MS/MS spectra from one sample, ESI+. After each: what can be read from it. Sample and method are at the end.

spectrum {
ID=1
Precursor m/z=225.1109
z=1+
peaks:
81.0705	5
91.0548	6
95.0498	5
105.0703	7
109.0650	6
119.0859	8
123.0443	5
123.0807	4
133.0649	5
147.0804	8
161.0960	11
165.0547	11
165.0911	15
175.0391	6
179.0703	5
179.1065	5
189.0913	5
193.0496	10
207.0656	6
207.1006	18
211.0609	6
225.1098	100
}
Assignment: Losses from the precursor: H2O to 207.1006, CH2O2 to 179.1065, C2H4O2 to 165.0911, CH2O2 + H2O to 161.0960. Low-mass fragments fit 123.0807 C8H11O+, 123.0443 C7H7O2+, 119.0859 C9H11+, 109.0650 C7H9O+, 105.0703 C8H9+, 95.0498 C6H7O+, 91.0548 C7H7+, 81.0705 C6H9+. Formula: undetermined. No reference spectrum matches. Retention time: 3.0 min.

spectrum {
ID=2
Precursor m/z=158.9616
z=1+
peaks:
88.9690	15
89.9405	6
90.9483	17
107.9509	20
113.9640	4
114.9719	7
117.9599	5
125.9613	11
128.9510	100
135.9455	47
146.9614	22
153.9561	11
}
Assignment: Likely inorganic or metal-containing ion. Retention time: 3.0 min.

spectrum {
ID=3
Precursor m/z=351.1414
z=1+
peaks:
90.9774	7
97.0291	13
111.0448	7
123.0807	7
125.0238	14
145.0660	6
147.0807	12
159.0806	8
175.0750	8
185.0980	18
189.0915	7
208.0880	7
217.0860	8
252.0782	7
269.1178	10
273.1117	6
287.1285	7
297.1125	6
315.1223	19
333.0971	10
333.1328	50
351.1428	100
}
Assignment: Tentative composition C16H24NaO7+. Retention time: 3.1 min.
Fragment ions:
  97.0291: C5H5O2+
  111.0448: C6H7O2+
  123.0807: C8H11O+
  125.0238: C6H5O3+
  145.0660: C10H9O+
  147.0807: C10H11O+
  159.0806: C11H11O+
  175.0750: C11H11O2+
  189.0915: C12H13O2+
  208.0880: C15H12O+•
  217.0860: C13H13O3+
  273.1117: C16H17O4+ loss of H7NaO3
  333.1328: C16H22NaO6+ loss of H2O
  351.1428: precursor

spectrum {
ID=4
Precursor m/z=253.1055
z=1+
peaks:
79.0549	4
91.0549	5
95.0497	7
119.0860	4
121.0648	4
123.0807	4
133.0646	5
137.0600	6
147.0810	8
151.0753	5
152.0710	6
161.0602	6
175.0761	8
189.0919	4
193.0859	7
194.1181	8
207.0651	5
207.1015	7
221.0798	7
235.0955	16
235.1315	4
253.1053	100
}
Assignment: Tentative composition C11H18NaO5+. This ion alone may not settle the call. Retention time: 3.2 min.
Fragment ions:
  79.0549: C6H7+
  91.0549: C7H7+
  95.0497: C6H7O+
  119.0860: C9H11+
  121.0648: C8H9O+
  123.0807: C8H11O+
  133.0646: C9H9O+
  137.0600: C8H9O2+
  147.0810: C10H11O+
  151.0753: C9H11O2+
  161.0602: C10H9O2+ loss of CH9NaO3
  175.0761: C11H11O2+ loss of H7NaO3
  193.0859: C11H13O3+ loss of H5NaO2
  221.0798: C10H14NaO4+ loss of CH4O
  235.0955: C11H16NaO4+ loss of H2O
  253.1053: precursor

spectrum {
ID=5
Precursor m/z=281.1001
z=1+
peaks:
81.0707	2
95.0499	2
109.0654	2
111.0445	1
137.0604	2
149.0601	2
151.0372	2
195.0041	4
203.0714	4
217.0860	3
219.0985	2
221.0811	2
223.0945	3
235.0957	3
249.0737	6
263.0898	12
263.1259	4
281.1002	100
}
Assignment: Tentative composition C12H18NaO6+. Retention time: 3.0 min.
Fragment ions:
  81.0707: C6H9+
  95.0499: C6H7O+
  109.0654: C7H9O+
  111.0445: C6H7O2+
  137.0604: C8H9O2+
  149.0601: C9H9O2+
  151.0372: C6H8NaO3+
  203.0714: C12H11O3+ loss of H7NaO3
  221.0811: C12H13O4+ loss of H5NaO2
  223.0945: C10H16NaO4+ loss of C2H2O2
  249.0737: C11H14NaO5+ loss of CH4O
  263.0898: C12H16NaO5+ loss of H2O
  281.1002: precursor

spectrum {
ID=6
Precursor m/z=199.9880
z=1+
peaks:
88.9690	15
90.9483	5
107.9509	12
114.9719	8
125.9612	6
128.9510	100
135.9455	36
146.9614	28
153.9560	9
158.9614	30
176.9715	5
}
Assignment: Likely inorganic or metal-containing ion. Retention time: 3.2 min.

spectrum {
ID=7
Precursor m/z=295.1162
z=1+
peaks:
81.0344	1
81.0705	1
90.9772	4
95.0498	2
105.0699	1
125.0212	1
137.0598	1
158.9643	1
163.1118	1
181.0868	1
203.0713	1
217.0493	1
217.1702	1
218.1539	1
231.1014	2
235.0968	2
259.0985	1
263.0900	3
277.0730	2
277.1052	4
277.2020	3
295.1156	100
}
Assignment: Losses from the precursor: H2O to 277.1052, CH4O to 263.0900, C2H4O2 to 235.0968, CH2O2 + H2O to 231.1014. Low-mass fragments fit 105.0699 C8H9+, 95.0498 C6H7O+, 81.0705 C6H9+. Formula: undetermined. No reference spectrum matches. Retention time: 3.1 min.

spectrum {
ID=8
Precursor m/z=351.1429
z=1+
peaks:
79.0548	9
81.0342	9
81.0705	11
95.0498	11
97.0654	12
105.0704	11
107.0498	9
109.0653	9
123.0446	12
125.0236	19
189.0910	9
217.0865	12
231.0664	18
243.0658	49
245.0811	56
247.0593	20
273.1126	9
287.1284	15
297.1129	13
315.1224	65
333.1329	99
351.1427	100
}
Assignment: Ion C18H23O7+, likely [M+H]+ of C18H22O7; structure open. A better scan would help confirm this. Retention time: 3.2 min.
Structure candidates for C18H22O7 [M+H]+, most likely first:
  CC1C(=O)OC2CC34C5CC(C(C)(C)C)C3C(=O)OC4(C(=O)O5)C21O 0.10
  CCC1OC(=O)C=C2C3(C)C(O)CC(O)C4(C)C(=O)OC(C43)C3OC213 (in silico) 0.06
  CC(C)C1OC(=O)C2=C1C(O)C1OC(=O)C3(C)C(O)C4OC4C2(C)C13 0.05
  CC(O)C1OC(=O)C=C2C3(C)C(O)CCC4(C)C(=O)OC(C43)C3OC213 0.05
  CCc1oc(=O)cc2c1CC1OC(=O)C3(C)C(O)C(O)C(O)C2(C)C13 0.04
  not listed 0.70
Fragment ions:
  79.0548: C6H7+
  81.0342: C5H5O+
  81.0705: C6H9+
  95.0498: C6H7O+
  97.0654: C6H9O+
  105.0704: C8H9+
  107.0498: C7H7O+
  109.0653: C7H9O+
  123.0446: C7H7O2+
  125.0236: C6H5O3+
  189.0910: C12H13O2+
  217.0865: C13H13O3+
  231.0664: C13H11O4+
  245.0811: C14H13O4+
  273.1126: C16H17O4+ loss of C2H6O3
  287.1284: C17H19O4+ loss of CH2O2 + H2O
  297.1129: C18H17O4+ loss of 3 H2O
  315.1224: C18H19O5+ loss of 2 H2O
  333.1329: C18H21O6+ loss of H2O
  351.1427: precursor

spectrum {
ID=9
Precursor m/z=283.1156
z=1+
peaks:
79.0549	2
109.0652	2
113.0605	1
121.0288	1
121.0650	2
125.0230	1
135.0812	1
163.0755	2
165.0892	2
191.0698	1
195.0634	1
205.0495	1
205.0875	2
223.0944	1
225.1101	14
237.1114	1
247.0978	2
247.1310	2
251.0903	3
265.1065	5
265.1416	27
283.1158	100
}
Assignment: Tentative composition C12H20NaO6+. Retention time: 3.1 min.

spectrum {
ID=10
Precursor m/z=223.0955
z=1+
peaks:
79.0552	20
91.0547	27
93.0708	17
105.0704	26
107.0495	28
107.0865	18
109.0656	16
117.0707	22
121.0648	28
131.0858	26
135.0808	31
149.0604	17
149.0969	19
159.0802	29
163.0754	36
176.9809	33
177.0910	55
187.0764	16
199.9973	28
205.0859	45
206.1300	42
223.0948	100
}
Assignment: Losses from the precursor: H2O to 205.0859, CH2O2 to 177.0910, C2H4O2 to 163.0754, CH2O2 + H2O to 159.0802. Low-mass fragments fit 149.0969 C10H13O+, 135.0808 C9H11O+, 131.0858 C10H11+, 121.0648 C8H9O+, 117.0707 C9H9+, 109.0656 C7H9O+, 107.0495 C7H7O+, 105.0704 C8H9+, 93.0708 C7H9+, 91.0547 C7H7+. Formula: undetermined. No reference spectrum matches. Retention time: 3.0 min.

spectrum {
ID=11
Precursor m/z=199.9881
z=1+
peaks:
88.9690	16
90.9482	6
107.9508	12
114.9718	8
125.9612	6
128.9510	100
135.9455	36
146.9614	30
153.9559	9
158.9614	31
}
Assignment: Likely inorganic or metal-containing ion. Retention time: 3.0 min.

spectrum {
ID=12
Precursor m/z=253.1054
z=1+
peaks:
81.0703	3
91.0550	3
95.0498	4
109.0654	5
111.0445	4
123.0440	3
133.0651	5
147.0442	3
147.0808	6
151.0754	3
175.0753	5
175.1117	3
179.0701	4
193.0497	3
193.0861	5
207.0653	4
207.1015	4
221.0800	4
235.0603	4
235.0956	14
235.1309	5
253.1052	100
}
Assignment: Tentative composition C11H18NaO5+. This ion alone may not settle the call. Retention time: 3.1 min.
Fragment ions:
  81.0703: C6H9+
  91.0550: C7H7+
  95.0498: C6H7O+
  109.0654: C7H9O+
  111.0445: C6H7O2+
  123.0440: C7H7O2+
  133.0651: C9H9O+
  147.0442: C9H7O2+
  147.0808: C10H11O+
  151.0754: C9H11O2+
  175.0753: C11H11O2+ loss of H7NaO3
  179.0701: C10H11O3+ loss of CH7NaO2
  193.0861: C11H13O3+ loss of H5NaO2
  235.0956: C11H16NaO4+ loss of H2O
  253.1052: precursor

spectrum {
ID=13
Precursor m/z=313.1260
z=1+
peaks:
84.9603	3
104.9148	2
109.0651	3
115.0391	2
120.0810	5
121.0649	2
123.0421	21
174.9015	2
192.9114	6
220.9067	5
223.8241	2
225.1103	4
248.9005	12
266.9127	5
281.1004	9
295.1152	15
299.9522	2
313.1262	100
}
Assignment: Losses from the precursor: H2O to 295.1152, CH4O to 281.1004. Low-mass fragments fit 121.0649 C8H9O+, 120.0810 C8H10N+, 115.0391 C5H7O3+, 109.0651 C7H9O+. Formula: undetermined. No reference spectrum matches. Retention time: 3.1 min.

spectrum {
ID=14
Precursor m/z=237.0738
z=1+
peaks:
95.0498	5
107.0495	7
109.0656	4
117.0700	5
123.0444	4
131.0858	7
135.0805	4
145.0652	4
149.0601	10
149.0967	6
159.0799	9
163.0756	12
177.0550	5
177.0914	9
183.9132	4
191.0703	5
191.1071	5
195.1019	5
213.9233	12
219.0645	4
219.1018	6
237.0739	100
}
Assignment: Losses from the precursor: H2O to 219.0645. Low-mass fragments fit 123.0444 C7H7O2+, 109.0656 C7H9O+, 107.0495 C7H7O+, 95.0498 C6H7O+. Formula: undetermined. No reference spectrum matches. Retention time: 3.1 min.

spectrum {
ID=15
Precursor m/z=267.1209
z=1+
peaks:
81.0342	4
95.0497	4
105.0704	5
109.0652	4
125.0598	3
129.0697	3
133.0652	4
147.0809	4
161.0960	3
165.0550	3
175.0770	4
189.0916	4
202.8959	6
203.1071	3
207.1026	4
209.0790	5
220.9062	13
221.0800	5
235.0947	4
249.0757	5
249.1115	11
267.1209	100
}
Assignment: Likely inorganic or metal-containing ion. A better scan would help confirm this. Retention time: 3.1 min.

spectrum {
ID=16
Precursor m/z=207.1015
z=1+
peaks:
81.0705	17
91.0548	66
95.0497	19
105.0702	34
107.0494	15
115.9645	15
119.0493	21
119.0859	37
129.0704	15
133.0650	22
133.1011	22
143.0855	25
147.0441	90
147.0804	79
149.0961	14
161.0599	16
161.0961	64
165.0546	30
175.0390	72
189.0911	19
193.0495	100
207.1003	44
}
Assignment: Ion formula C12H15O3+; adduct and structure open. Retention time: 3.0 min.
Fragment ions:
  81.0705: C6H9+
  91.0548: C7H7+
  95.0497: C6H7O+
  105.0702: C8H9+
  107.0494: C7H7O+
  119.0493: C8H7O+ loss of C4H8O2
  119.0859: C9H11+ loss of C3H4O3
  129.0704: C10H9+ loss of C2H6O3
  133.0650: C9H9O+ loss of C3H6O2
  133.1011: C10H13+ loss of C2H2O3
  143.0855: C11H11+ loss of CH2O2 + H2O
  147.0441: C9H7O2+ loss of C3H8O
  147.0804: C10H11O+ loss of C2H4O2
  149.0961: C10H13O+ loss of C2H2O2
  161.0599: C10H9O2+ loss of C2H6O
  161.0961: C11H13O+ loss of CH2O2
  165.0546: C9H9O3+ loss of C3H6
  189.0911: C12H13O2+ loss of H2O
  207.1003: precursor

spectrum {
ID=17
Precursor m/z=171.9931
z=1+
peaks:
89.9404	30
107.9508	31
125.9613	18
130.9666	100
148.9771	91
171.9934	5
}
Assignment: Likely inorganic or metal-containing ion. Retention time: 3.0 min.

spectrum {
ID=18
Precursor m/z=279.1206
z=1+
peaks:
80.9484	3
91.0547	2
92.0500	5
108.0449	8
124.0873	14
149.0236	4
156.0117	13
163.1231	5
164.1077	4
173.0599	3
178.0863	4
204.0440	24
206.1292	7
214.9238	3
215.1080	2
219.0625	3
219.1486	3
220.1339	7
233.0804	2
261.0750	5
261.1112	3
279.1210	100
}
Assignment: Losses from the precursor: H2O to 261.1112. Low-mass fragments fit 163.1231 C10H15N2+, 124.0873 C6H10N3+, 108.0449 C6H6NO+, 92.0500 C6H6N+, 91.0547 C7H7+. Formula: undetermined. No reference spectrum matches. Retention time: 3.2 min.

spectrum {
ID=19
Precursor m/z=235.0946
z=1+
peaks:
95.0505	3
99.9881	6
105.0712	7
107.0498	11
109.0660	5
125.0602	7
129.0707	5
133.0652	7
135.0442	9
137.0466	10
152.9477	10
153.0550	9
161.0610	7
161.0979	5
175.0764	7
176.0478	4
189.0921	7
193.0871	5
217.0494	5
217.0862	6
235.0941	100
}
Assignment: Ion C11H16NaO4+, likely [M+Na]+ of C11H16O4; structure open. This ion alone may not settle the call. Retention time: 2.9 min.
Fragment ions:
  107.0498: C7H7O+
  109.0660: C7H9O+
  125.0602: C7H9O2+
  129.0707: C10H9+
  133.0652: C9H9O+
  135.0442: C8H7O2+
  153.0550: C8H9O3+ loss of C3H7NaO
  161.0610: C10H9O2+ loss of CH7NaO2
  175.0764: C11H11O2+ loss of H5NaO2
  193.0871: C11H13O3+ loss of H3NaO
  235.0941: precursor

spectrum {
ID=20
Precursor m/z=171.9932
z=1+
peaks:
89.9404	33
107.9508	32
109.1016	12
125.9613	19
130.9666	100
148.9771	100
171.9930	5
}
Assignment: Likely inorganic or metal-containing ion. Retention time: 3.1 min.

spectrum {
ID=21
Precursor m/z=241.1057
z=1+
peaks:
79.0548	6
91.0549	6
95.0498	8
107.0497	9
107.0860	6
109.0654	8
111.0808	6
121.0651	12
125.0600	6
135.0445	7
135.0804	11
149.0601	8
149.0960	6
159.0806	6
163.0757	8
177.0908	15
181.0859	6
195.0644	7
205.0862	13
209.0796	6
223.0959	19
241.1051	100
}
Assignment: Losses from the precursor: H2O to 223.0959, 2 H2O to 205.0862, C2H6O to 195.0644, CH2O2 + H2O to 177.0908. Low-mass fragments fit 125.0600 C7H9O2+, 121.0651 C8H9O+, 111.0808 C7H11O+, 109.0654 C7H9O+, 107.0860 C8H11+, 107.0497 C7H7O+, 95.0498 C6H7O+, 91.0549 C7H7+, 79.0548 C6H7+. Formula: undetermined. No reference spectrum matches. Retention time: 2.9 min.

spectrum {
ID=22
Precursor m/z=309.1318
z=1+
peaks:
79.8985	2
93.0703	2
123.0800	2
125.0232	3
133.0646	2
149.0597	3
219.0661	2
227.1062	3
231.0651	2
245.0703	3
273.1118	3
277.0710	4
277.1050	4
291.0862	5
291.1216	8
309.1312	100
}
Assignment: Losses from the precursor: H2O to 291.1216, CH4O to 277.1050, 2 H2O to 273.1118. Low-mass fragments fit 93.0703 C7H9+. Formula: undetermined. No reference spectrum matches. Retention time: 3.1 min.

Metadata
Organism or sample type: Stachytarpheta cayennensis
Mass spectrometer: Q Exactive
Extract: methanol-water (4:1)
Latitude and longitude as deposited: 21.64 N, 158.07 W
Method: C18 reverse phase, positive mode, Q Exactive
Material: plant
Dataset: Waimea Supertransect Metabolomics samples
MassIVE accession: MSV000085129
